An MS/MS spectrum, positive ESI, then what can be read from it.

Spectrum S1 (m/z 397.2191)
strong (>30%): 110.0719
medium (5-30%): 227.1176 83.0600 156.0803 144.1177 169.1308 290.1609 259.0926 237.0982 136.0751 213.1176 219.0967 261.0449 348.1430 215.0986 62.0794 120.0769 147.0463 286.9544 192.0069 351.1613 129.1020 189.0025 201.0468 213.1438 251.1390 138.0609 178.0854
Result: Low-mass fragments fit 156.0803 C11H10N+, 83.0600 C4H7N2+. RT = 1.3 min

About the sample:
Species: Pseudomonas aeruginosa
Acquired on: maXis
Preparation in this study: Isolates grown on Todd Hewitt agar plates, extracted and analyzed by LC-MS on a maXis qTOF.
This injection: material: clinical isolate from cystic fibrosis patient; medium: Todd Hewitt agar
Data set: CF Strains Todd Hewitt Agar
